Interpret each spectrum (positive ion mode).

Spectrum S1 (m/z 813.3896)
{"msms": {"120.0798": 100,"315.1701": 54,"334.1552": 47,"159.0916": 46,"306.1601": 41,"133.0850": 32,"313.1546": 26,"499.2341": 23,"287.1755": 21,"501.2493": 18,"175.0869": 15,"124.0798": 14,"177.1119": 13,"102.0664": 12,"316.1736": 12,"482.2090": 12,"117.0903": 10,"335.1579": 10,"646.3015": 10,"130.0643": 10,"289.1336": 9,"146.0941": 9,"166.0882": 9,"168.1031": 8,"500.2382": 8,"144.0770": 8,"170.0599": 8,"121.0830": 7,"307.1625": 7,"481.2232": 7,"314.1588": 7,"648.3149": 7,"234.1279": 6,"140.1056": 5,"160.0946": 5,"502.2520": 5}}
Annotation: Tentative composition C47H53N6O7+. It comes off at 10.2 min.
Assigned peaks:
  102.0664 C3H8N3O+
  117.0903 C6H13O2+
  120.0798 C8H10N+
  130.0643 C9H8N+
  140.1056 C8H14NO+
  144.0770 C5H10N3O2+
  146.0941 C10H12N+
  159.0916 C10H11N2+
  170.0599 C11H8NO+
  175.0869 C10H11N2O+
  234.1279 C17H16N+
  289.1336 C19H17N2O+
  306.1601 C19H20N3O+

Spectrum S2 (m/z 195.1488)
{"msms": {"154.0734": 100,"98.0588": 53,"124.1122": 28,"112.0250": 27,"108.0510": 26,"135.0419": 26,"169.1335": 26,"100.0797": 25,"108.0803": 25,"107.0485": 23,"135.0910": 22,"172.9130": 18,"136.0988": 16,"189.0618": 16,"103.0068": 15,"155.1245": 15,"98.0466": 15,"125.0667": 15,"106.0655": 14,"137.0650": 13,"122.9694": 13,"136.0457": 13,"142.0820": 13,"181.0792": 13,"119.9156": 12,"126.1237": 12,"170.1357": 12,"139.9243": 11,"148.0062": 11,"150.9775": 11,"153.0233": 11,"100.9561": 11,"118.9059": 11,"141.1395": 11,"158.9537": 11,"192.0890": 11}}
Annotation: Small ions: 141.1395 C8H17N2+, 124.1122 C8H14N+. No formula scored well. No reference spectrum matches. It comes off at 10.9 min.

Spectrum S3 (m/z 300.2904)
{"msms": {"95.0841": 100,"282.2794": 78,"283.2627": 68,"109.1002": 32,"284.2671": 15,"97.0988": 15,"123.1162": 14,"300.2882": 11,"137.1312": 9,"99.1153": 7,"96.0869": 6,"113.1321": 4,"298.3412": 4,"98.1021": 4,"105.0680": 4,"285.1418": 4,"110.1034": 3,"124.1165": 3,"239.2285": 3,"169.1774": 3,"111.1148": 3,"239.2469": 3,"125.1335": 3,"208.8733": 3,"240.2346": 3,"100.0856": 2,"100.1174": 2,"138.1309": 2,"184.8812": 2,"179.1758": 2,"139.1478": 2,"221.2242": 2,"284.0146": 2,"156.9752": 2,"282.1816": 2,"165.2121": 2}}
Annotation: [M+H]+ of C18H37NO2; probably Palmitoylethanolamide, CCCCCCCCCCCCCCCC(=O)NCCO or a near isomer. Likely class: Organonitrogen compounds. It comes off at 12.0 min.
Assigned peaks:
  95.0841 C7H11+
  97.0988 C7H13+
  99.1153 C7H15+
  109.1002 C8H13+
  113.1321 C8H17+
  123.1162 C9H15+
  137.1312 C10H17+
  282.2794 C18H36NO+
  283.2627 C18H35O2+
  300.2882 precursor
Structure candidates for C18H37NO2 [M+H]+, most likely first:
  Palmitoylethanolamide, CCCCCCCCCCCCCCCC(=O)NCCO 71%
  N-(3-hydroxypropyl)pentadecanamide, CCCCCCCCCCCCCCC(=O)NCCCO 16%
  other 13%

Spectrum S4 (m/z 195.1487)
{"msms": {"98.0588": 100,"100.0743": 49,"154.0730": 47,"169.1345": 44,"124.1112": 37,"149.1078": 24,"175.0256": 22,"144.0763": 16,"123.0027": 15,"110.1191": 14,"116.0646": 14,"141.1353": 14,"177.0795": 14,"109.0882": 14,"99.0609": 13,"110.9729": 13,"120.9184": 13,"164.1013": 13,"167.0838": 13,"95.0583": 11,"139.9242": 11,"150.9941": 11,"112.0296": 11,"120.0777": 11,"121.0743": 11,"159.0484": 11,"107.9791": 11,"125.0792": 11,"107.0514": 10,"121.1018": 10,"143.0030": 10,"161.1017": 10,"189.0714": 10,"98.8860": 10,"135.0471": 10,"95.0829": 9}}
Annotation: Neutral losses: C2H6O to 149.1078. Small ions: 169.1345 C9H17N2O+, 121.1018 C9H13+. No formula scored well. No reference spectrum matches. It comes off at 10.6 min.

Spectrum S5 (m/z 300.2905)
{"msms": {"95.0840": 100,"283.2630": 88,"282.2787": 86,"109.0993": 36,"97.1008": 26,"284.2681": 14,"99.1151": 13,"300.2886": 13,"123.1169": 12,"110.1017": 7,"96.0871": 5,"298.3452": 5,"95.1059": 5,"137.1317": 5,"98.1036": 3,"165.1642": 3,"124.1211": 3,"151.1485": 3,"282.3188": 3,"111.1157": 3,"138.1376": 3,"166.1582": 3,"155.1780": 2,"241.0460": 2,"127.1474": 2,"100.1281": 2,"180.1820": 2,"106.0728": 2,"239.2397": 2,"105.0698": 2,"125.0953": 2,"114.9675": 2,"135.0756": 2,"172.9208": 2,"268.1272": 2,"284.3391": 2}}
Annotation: [M+H]+ of C18H37NO2; probably Palmitoylethanolamide, CCCCCCCCCCCCCCCC(=O)NCCO or a near isomer. Likely class: Organonitrogen compounds. It comes off at 12.0 min.
Assigned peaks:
  95.0840 C7H11+
  97.1008 C7H13+
  99.1151 C7H15+
  109.0993 C8H13+
  123.1169 C9H15+
  137.1317 C10H17+
  282.2787 C18H36NO+
  283.2630 C18H35O2+
  300.2886 precursor
Structure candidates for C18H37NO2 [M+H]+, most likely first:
  Palmitoylethanolamide, CCCCCCCCCCCCCCCC(=O)NCCO 71%
  N-(3-hydroxypropyl)pentadecanamide, CCCCCCCCCCCCCCC(=O)NCCCO 16%
  other 13%

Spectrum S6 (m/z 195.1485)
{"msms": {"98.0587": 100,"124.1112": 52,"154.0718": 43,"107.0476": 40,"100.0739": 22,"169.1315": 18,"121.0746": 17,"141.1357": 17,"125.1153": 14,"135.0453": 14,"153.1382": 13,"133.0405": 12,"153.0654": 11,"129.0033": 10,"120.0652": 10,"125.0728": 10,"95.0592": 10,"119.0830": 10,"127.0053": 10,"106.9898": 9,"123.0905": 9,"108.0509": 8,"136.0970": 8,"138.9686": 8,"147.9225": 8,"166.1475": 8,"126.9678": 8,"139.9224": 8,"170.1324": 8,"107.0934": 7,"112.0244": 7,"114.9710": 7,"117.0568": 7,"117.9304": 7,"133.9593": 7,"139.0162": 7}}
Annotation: Neutral losses: C2H2O to 153.1382. Small ions: 153.1382 C9H17N2+. No formula scored well. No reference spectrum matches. It comes off at 10.5 min.

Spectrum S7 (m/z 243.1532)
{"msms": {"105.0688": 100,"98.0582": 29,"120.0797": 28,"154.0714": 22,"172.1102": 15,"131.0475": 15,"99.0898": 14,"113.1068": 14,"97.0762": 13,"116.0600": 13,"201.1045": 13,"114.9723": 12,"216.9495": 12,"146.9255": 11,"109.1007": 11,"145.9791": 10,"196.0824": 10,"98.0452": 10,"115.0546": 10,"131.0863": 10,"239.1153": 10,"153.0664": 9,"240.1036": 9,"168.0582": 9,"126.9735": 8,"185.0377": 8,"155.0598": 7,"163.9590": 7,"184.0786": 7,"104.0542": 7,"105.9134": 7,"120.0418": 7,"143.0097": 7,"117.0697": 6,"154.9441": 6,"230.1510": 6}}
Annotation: Small ions: 113.1068 C6H13N2+, 99.0898 C5H11N2+, 97.0762 C5H9N2+. No formula scored well. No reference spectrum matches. It comes off at 11.4 min.

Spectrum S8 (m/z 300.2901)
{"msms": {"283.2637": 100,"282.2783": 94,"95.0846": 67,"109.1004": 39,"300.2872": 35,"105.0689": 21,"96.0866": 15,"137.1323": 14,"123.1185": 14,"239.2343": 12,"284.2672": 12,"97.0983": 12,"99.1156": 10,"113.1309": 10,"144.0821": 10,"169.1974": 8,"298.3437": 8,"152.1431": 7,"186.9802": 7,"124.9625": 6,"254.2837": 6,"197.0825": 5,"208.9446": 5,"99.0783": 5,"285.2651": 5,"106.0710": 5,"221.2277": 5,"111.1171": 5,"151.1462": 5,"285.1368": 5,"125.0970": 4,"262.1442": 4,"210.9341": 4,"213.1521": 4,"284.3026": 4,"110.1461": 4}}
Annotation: Tentatively Palmitoylethanolamide, CCCCCCCCCCCCCCCC(=O)NCCO or a related isomer (C18H37NO2, [M+H]+). Likely class: Organonitrogen compounds. It comes off at 12.0 min.
Assigned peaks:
  95.0846 C7H11+
  99.0783 C6H11O+
  99.1156 C7H15+
  105.0689 C8H9+
  109.1004 C8H13+
  111.1171 C8H15+
  113.1309 C8H17+
  125.0970 C8H13O+
  137.1323 C10H17+
  151.1462 C11H19+
  152.1431 C10H18N+
  221.2277 C16H29+
  239.2343 C16H31O+
  254.2837 C17H36N+
  282.2783 C18H36NO+
  283.2637 C18H35O2+
  300.2872 precursor
Structure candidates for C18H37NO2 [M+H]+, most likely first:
  Palmitoylethanolamide, CCCCCCCCCCCCCCCC(=O)NCCO 69%
  N-(3-hydroxypropyl)pentadecanamide, CCCCCCCCCCCCCCC(=O)NCCCO 16%
  other 15%

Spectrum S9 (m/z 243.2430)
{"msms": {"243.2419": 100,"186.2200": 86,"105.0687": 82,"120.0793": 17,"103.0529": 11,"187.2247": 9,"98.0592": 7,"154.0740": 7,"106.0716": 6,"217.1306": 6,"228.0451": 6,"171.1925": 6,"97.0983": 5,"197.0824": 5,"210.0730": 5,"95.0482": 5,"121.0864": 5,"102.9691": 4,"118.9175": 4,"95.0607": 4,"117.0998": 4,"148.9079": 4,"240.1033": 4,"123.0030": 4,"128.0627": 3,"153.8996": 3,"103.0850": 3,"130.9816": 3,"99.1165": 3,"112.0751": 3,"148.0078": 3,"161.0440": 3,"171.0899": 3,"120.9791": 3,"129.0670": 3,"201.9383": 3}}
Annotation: Formula candidates: C14H31N2O+ (55% of fragment height). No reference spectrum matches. It comes off at 10.6 min.

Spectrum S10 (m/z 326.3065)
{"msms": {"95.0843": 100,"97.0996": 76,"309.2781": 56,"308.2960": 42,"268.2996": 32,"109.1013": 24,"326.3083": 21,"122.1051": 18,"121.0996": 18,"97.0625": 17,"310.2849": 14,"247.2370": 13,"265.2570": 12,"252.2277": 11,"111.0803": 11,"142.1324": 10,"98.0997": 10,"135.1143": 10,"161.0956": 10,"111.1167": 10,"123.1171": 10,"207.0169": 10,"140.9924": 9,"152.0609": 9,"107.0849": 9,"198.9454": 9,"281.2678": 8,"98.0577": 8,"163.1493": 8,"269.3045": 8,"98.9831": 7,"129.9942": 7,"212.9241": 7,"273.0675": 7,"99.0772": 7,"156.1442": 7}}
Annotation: Tentative composition C20H40NO2+. It comes off at 12.2 min.
Assigned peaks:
  95.0843 C7H11+
  97.0625 C6H9O+
  97.0996 C7H13+
  98.0577 C5H8NO+
  107.0849 C8H11+
  109.1013 C8H13+
  111.0803 C7H11O+
  111.1167 C8H15+
  121.0996 C9H13+
  123.1171 C9H15+
  135.1143 C10H15+
  268.2996 C18H38N+
  308.2960 C20H38NO+
  309.2781 C20H37O2+

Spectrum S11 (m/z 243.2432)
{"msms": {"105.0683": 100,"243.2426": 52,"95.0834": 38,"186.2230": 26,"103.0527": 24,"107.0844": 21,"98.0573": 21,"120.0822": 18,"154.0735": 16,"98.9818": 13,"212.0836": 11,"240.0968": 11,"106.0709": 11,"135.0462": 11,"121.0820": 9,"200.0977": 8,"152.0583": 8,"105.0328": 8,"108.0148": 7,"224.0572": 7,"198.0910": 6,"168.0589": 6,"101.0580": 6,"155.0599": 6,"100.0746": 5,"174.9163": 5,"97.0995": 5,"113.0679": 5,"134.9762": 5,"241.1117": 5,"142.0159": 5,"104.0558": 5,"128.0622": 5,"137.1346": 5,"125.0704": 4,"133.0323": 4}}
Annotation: Small ions: 97.0995 C7H13+. Formula candidates: C14H31N2O+ (36% of fragment height). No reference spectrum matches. It comes off at 10.5 min.

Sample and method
Sample origin: Photorhabdus or Xenorhabdus
MS platform: impact
Preparation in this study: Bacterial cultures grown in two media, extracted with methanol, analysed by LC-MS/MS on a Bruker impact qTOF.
Material: bacterial culture extract
Method: Bruker impact qTOF LC-MS/MS
Extract: methanol
Study: PhotoXeno Thai screen
Accession: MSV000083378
